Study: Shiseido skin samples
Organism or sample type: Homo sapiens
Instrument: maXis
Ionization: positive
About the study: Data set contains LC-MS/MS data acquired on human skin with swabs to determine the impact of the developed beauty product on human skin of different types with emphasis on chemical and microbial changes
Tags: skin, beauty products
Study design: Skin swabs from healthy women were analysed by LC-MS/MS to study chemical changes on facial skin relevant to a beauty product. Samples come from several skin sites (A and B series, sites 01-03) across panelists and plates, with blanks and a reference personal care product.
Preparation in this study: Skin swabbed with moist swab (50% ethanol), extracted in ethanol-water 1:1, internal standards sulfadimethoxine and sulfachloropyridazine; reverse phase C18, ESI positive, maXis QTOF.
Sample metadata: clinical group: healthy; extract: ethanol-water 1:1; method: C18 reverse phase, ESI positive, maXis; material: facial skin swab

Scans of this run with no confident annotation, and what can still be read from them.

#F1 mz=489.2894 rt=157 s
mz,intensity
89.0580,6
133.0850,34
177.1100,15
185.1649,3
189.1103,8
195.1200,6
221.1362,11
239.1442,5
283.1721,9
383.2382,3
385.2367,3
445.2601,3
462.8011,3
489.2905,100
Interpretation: Likely formula C21H44O12 ([M+H]+, ion C21H45O12+). A better scan would help confirm this. Estimated probability 0.84.
Annotated peaks: 89.0580: C4H9O2+; 133.0850: C6H13O3+; 189.1103: C9H17O4+; 221.1362: C10H21O5+; 239.1442: C17H19O+; 283.1721: C12H27O7+; 445.2601: C19H41O11+ loss of C2H4O; 489.2905: C21H45O12+ (precursor)

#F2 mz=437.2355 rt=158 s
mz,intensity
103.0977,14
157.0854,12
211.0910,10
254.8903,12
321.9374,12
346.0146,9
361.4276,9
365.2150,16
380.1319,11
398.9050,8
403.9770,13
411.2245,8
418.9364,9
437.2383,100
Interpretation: Best ion formula, uncertain: C18H38NaO10+. This ion alone may not settle the call.

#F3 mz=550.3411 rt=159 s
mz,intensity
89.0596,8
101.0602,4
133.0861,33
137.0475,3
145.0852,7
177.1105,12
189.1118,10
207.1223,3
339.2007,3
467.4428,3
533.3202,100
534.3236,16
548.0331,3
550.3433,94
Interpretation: Likely formula C23H48O13 ([M+NH4]+, ion C23H52NO13+). Likely class: Glycerolipids. A better scan would help confirm this. Estimated probability 0.82.
Annotated peaks: 89.0596: C4H9O2+; 101.0602: C5H9O2+; 133.0861: C6H13O3+; 145.0852: C7H13O3+; 177.1105: C8H17O4+; 189.1118: C9H17O4+; 533.3202: C23H49O13+ loss of NH3; 550.3433: C23H52NO13+ (precursor)
Ranked candidates for C23H48O13 [M+NH4]+: 7% OCCOCCOCCOCCOCCOCC(O)COCCOCCOCCOCCOCCO (in silico); 4% OCCOCCOCCOCCOCCOCCOCC(O)COCCOCCOCCOCCO (in silico); 89% none of these

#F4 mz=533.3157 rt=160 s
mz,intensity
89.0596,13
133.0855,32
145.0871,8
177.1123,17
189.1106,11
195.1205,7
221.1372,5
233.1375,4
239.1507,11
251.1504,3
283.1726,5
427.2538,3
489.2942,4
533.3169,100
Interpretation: Likely formula C23H48O13 ([M+H]+, ion C23H49O13+). Estimated probability 0.80.
Annotated peaks: 89.0596: C4H9O2+; 133.0855: C6H13O3+; 145.0871: C7H13O3+; 177.1123: C8H17O4+; 189.1106: C9H17O4+; 221.1372: C10H21O5+; 233.1375: C11H21O5+; 239.1507: C10H23O6+; 251.1504: C11H23O6+; 427.2538: C19H39O10+ loss of C4H10O3; 489.2942: C21H45O12+ loss of C2H4O; 533.3169: C23H49O13+ (precursor)
Ranked candidates for C23H48O13 [M+H]+: 5% OCCOCCOCCOCCOCCOCC(O)COCCOCCOCCOCCOCCO (in silico); 3% OCCOCCOCCOCCOCCOCCOCC(O)COCCOCCOCCOCCO (in silico); 3% OCCOCCOCCOCC(COCCOCCO)(COCCOCCO)COCCOCCO; 89% none of these

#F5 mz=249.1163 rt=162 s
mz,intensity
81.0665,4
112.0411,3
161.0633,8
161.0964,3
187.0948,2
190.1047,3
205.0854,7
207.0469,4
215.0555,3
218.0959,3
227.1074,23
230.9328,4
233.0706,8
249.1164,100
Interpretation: No confident formula. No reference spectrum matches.

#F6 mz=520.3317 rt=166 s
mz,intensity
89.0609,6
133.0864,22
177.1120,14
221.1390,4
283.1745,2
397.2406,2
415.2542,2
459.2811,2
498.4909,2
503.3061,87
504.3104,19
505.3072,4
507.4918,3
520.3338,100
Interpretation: [M+NH4]+ of C22H46O12, probably undecaethylene glycol, OCCOCCOCCOCCOCCOCCOCCOCCOCCOCCOCCO. Estimated probability 0.86.
Annotated peaks: 89.0609: C4H9O2+ (piece *CCOCCO); 133.0864: C6H13O3+ (piece *CCOCCOCCO); 177.1120: C8H17O4+ (piece *CCOCCOCCOCCO); 221.1390: C10H21O5+ (piece *CCOCCOCCOCCOCCO); 503.3061: C22H47O12+ loss of NH3; 520.3338: C22H50NO12+ (precursor)
Ranked candidates for C22H46O12 [M+NH4]+: 86% undecaethylene glycol, OCCOCCOCCOCCOCCOCCOCCOCCOCCOCCOCCO; 14% none of these

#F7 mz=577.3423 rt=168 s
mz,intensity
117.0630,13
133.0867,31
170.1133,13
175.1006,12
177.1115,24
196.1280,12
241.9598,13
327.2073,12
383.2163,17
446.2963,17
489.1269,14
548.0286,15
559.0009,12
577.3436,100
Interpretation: Best ion formula, uncertain: C25H53O14+. A better scan would help confirm this.

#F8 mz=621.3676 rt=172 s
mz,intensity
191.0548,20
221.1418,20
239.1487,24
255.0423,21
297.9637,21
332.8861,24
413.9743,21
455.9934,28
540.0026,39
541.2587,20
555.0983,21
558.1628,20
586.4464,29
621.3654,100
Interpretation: Best ion formula, uncertain: C27H57O15+. This ion alone may not settle the call. Some main peaks are unassigned, so the spectrum may be mixed.

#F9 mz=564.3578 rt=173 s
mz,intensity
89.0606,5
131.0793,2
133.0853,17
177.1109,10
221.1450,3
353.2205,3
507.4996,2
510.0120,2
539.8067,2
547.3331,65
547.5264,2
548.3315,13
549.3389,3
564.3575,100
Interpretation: [M+NH4]+ of C24H50O13, probably dodecaethylene glycol, OCCOCCOCCOCCOCCOCCOCCOCCOCCOCCOCCOCCO. Estimated probability 0.80.
Annotated peaks: 89.0606: C4H9O2+ (piece *CCOCCO); 133.0853: C6H13O3+ (piece *CCOCCOCCO); 177.1109: C8H17O4+ (piece *CCOCCOCCOCCO); 547.3331: C24H51O13+ loss of NH3; 548.3315: C23H50NO13+ loss of CH4; 564.3575: C24H54NO13+ (precursor)
Ranked candidates for C24H50O13 [M+NH4]+: 80% dodecaethylene glycol, OCCOCCOCCOCCOCCOCCOCCOCCOCCOCCOCCOCCO; 20% none of these

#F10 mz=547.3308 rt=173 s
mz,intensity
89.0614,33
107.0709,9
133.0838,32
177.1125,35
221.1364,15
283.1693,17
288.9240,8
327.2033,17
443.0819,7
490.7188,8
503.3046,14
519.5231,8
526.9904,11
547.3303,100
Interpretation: [M+H]+ of C24H50O13, probably dodecaethylene glycol, OCCOCCOCCOCCOCCOCCOCCOCCOCCOCCOCCOCCO. Likely class: Organooxygen compounds. Estimated probability 0.79.
Annotated peaks: 89.0614: C4H9O2+ (piece *CCOCCO); 107.0709: C4H11O3+ (piece *OCCOCCO); 177.1125: C8H17O4+ (piece *CCOCCOCCOCCO); 221.1364: C10H21O5+ (piece *CCOCCOCCOCCOCCO); 283.1693: C19H23O2+; 327.2033: C14H31O8+ (piece *OCCOCCOCCOCCOCCOCCOCCO); 503.3046: C22H47O12+ loss of C2H4O; 547.3303: C24H51O13+ (precursor)
Ranked candidates for C24H50O13 [M+H]+: 79% dodecaethylene glycol, OCCOCCOCCOCCOCCOCCOCCOCCOCCOCCOCCOCCO; 21% none of these

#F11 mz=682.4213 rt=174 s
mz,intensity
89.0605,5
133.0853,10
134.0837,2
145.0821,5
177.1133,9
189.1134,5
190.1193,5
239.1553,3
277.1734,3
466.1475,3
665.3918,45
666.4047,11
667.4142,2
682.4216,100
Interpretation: Likely formula C29H60O16 ([M+NH4]+, ion C29H64NO16+). Estimated probability 0.70.
Annotated peaks: 89.0605: C4H9O2+; 133.0853: C6H13O3+; 177.1133: C8H17O4+; 189.1134: C9H17O4+; 665.3918: C29H61O16+ loss of NH3; 682.4216: C29H64NO16+ (precursor)
Ranked candidates for C29H60O16 [M+NH4]+: 11% OCCOCCOCCOCCOCCOCCOCCOCC(O)COCCOCCOCCOCCOCCOCCO (in silico); 89% none of these

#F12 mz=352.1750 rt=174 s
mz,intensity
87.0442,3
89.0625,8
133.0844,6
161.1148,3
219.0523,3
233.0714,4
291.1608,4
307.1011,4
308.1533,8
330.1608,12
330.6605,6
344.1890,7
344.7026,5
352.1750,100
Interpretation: Small ions: 87.0442 C4H7O2+. No confident formula. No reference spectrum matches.

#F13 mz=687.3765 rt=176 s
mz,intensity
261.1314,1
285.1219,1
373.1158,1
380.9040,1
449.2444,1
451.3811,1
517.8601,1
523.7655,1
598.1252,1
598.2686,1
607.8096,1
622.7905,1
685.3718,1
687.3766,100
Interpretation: Best ion formula, uncertain: C29H60NaO16+. This ion alone may not settle the call.

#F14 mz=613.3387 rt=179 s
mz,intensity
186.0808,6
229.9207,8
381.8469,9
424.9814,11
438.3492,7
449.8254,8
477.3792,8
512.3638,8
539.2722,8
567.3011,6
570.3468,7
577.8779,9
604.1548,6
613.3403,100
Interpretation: Best ion formula, uncertain: C26H54NaO14+. This ion alone may not settle the call.

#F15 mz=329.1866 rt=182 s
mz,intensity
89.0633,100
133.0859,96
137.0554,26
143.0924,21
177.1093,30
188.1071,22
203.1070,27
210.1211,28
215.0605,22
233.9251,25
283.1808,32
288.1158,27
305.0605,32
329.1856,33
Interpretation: Best ion formula, uncertain: C19H25N2O3+. A better scan would help confirm this. Some main peaks are unassigned, so the spectrum may be mixed.

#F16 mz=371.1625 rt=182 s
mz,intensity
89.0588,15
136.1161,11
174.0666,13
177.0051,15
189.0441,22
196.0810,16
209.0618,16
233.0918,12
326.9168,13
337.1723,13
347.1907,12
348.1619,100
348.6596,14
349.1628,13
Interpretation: Mass differences fit H2S to 337.1723. Small ions: 89.0588 C4H9O2+. No confident formula. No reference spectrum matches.

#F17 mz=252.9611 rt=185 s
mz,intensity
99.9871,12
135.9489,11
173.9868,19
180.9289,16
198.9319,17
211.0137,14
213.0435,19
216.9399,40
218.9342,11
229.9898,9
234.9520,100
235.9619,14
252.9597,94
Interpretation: Reads as inorganic or metal-containing ion. A better scan would help confirm this. Estimated probability 0.75.

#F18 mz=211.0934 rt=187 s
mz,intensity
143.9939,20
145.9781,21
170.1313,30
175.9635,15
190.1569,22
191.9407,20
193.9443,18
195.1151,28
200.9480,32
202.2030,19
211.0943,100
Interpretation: The ion is C9H16NaO4+. This ion alone may not settle the call. Some main peaks are unassigned, so the spectrum may be mixed.

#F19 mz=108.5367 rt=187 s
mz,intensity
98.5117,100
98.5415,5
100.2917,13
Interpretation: Reads as inorganic or metal-containing ion. A better scan would help confirm this. Estimated probability 0.69.

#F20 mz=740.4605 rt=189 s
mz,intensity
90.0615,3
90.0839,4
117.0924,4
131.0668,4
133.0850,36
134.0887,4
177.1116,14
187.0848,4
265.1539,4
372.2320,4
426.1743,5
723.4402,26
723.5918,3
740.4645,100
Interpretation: [M+NH4]+ of C32H66O17, probably HO-PEG16-OH, OCCOCCOCCOCCOCCOCCOCCOCCOCCOCCOCCOCCOCCOCCOCCOCCO. Estimated probability 0.83.
Annotated peaks: 117.0924: C6H13O2+; 133.0850: C6H13O3+ (piece *CCOCCOCCO); 177.1116: C8H17O4+ (piece *CCOCCOCCOCCO); 372.2320: C26H30NO+; 723.4402: C32H67O17+ loss of NH3; 740.4645: C32H70NO17+ (precursor)
Ranked candidates for C32H66O17 [M+NH4]+: 83% HO-PEG16-OH, OCCOCCOCCOCCOCCOCCOCCOCCOCCOCCOCCOCCOCCOCCOCCOCCO; 17% none of these

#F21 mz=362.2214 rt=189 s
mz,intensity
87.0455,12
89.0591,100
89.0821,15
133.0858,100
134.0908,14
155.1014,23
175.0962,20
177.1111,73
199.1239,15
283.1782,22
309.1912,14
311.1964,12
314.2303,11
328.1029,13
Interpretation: Small ions: 89.0591 C4H9O2+, 87.0455 C4H7O2+. No confident formula. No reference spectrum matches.

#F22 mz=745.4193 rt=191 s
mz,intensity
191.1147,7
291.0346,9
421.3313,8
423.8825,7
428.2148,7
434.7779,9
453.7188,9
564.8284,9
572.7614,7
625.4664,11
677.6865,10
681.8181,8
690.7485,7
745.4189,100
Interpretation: Best ion formula, uncertain: C32H66NaO17+. This ion alone may not settle the call.

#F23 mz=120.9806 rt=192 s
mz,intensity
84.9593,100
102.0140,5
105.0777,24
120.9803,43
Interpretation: Reads as inorganic or metal-containing ion. A better scan would help confirm this. Estimated probability 0.78.

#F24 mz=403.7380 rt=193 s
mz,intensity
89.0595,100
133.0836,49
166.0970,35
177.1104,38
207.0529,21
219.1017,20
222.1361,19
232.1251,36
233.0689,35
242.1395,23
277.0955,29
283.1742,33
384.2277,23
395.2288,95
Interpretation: Small ions: 89.0595 C4H9O2+. No confident formula. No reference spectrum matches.

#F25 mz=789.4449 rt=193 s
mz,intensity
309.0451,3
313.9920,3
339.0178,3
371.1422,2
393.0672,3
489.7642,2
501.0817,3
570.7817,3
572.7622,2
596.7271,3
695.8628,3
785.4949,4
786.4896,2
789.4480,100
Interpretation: Best ion formula, uncertain: C34H70NaO18+. This ion alone may not settle the call.

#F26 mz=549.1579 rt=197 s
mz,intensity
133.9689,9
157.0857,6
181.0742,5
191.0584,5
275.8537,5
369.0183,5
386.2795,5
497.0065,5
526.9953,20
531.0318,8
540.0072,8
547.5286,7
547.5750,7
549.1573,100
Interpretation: Best ion formula, uncertain: C24H30NaO13+. This ion alone may not settle the call.

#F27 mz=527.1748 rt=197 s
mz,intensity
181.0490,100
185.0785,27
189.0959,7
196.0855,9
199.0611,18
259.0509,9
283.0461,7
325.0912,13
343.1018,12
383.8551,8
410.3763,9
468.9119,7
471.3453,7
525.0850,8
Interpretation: Likely formula C24H30O13 ([M+H]+, ion C24H31O13+). Estimated probability 0.83.
Annotated peaks: 181.0490: C9H9O4+; 199.0611: C9H11O5+; 283.0461: C12H11O8+; 325.0912: C15H17O8+; 343.1018: C15H19O9+ loss of C9H12O4
Ranked candidates for C24H30O13 [M+H]+: 20% COc1cc(C(=O)OCC2OC(Oc3cc(OC)c(OC)c(OC)c3)C(O)C(O)C2O)cc(OC)c1O; 3% COc1cc(OC)c(OC2OC(COC(=O)c3cc(OC)c(O)c(OC)c3)C(O)C(O)C2O)c(OC)c1 (in silico); 77% none of these

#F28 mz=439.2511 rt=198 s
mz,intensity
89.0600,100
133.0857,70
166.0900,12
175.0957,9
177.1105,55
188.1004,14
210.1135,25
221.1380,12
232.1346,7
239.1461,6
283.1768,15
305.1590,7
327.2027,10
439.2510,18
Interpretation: Small ions: 89.0600 C4H9O2+. No confident formula. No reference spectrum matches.

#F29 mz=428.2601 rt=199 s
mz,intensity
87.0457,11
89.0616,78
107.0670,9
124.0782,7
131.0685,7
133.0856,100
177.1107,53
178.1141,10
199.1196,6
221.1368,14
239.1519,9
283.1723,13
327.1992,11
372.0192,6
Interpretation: Small ions: 89.0616 C4H9O2+, 87.0457 C4H7O2+. No confident formula. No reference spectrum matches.
